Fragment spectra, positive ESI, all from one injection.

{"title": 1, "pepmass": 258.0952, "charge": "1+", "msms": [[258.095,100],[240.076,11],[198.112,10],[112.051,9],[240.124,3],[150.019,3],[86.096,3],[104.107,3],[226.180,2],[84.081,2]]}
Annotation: Ion formula C9H17NNaO6+; adduct and structure open. Another ion of the same compound would help confirm this. Elutes at 0.9 min.

{"title": 2, "pepmass": 206.0451, "msms": [[178.050,100,"C9H8NO3+ (loss of CO)"],[206.045,95,"C10H8NO4+ precursor"],[189.074,13],[188.107,11],[147.064,8],[132.045,5,"C8H6NO+ (loss of C2H2O3)"],[160.112,3],[171.065,3],[146.060,3],[145.086,2]]}
Annotation: Ion formula probably C10H8NO4+. The call may need more than this one scan. Elutes at 2.7 min.
Structure candidates for C10H7NO4 [M+H]+, most likely first: xanthurenic acid, O=C(O)c1cc(O)c2cccc(O)c2n1 (16%); 6-hydroxykynurenic acid, O=C(O)c1cc(=O)c2cc(O)ccc2[nH]1 (3%); none of these (81%)

{"title": 3, "pepmass": 153.0913, "charge": "1+", "msms": [[153.091,100,"C9H13O2+ precursor"],[111.081,21,"C7H11O+ (loss of C2H2O)"],[130.017,15],[93.070,10,"C7H9+ (loss of C2H4O2)"],[135.080,9],[95.049,8,"C6H7O+ (loss of C3H6O)"],[102.022,7],[111.044,4,"C6H7O2+ (loss of C3H6)"],[107.001,3],[109.065,3,"C7H9O+ (loss of C2H4O)"]]}
Annotation: Ion formula C9H13O2+; adduct and structure open. A better scan would help confirm this. Elutes at 0.8 min.

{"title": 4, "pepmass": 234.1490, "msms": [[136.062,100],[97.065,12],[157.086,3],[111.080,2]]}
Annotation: Ion formula C14H20NO2+; adduct and structure open. Another ion of the same compound would help confirm this. Much of the strong signal is not assigned to this ion. Elutes at 3.0 min.

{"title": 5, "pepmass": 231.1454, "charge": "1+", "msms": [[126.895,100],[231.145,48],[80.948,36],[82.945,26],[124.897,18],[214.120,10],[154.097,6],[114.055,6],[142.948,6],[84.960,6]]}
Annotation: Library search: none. No confident formula. Small ions: 154.097 C7H12N3O+, 114.055 C5H8NO2+. Elutes at 0.6 min.

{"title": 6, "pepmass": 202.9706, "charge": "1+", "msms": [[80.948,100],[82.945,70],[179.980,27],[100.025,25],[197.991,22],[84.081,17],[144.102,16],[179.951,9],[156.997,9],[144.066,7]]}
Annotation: Likely inorganic or metal-containing ion. Elutes at 0.6 min.

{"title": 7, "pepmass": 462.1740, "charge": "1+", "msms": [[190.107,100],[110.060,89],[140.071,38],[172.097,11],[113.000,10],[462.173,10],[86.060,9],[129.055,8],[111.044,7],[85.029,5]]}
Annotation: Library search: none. Formula candidates: C21H29NNaO9+ 0.29. Small ions: 172.097 C8H14NO3+, 140.071 C7H10NO2+, 129.055 C6H9O3+, 111.044 C6H7O2+, 110.060 C6H8NO+, 86.060 C4H8NO+, 85.029 C4H5O2+. Elutes at 1.6 min.

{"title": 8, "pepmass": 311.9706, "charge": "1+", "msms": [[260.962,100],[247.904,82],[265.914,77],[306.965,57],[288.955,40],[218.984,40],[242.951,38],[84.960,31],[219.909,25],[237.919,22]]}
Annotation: Likely inorganic or metal-containing ion. Elutes at 0.6 min.

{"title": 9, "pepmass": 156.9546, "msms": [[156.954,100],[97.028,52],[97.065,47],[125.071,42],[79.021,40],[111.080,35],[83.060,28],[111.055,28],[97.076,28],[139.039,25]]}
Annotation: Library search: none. No confident formula. Elutes at 0.7 min.

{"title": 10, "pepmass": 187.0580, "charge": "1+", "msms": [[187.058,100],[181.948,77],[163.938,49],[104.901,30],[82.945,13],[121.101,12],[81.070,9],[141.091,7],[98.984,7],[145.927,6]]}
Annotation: Ion formula probably C6H12NaO5+. Much of the strong signal is not assigned to this ion. Elutes at 0.7 min.

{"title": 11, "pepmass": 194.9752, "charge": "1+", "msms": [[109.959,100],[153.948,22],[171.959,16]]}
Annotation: Likely inorganic or metal-containing ion. Elutes at 0.6 min.

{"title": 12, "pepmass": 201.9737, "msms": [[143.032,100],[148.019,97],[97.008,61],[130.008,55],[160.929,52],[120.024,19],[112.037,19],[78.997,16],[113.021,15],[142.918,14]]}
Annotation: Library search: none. No confident formula. Elutes at 0.6 min.

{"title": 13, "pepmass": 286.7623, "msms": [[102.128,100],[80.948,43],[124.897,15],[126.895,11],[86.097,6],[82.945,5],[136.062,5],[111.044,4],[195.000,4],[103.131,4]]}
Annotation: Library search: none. No confident formula. Small ions: 86.097 C5H12N+. Elutes at 0.7 min.

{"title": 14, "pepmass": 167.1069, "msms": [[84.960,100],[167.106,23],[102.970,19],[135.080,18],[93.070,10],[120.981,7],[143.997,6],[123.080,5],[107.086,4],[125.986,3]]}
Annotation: Ion formula C10H15O2+; adduct and structure open. Much of the strong signal is not assigned to this ion. Elutes at 0.7 min.

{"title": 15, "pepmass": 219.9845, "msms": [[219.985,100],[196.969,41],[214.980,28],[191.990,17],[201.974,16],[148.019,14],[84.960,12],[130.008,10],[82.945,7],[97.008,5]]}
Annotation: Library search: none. No confident formula. Precursor loses H2O to 201.974, CO to 191.990. Elutes at 0.6 min.

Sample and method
Source given for the study: environmental samples
Acquired on: Q Exactive
Preparation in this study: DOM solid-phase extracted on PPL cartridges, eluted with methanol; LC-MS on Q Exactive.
Setting: water depth 2 m
Extract: PPL solid-phase extraction, methanol
Material: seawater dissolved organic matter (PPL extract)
Study: DOM - Patagonia Fjord
Keywords: DOM, non-targted metabolomics, Sea water, Patagonia
MassIVE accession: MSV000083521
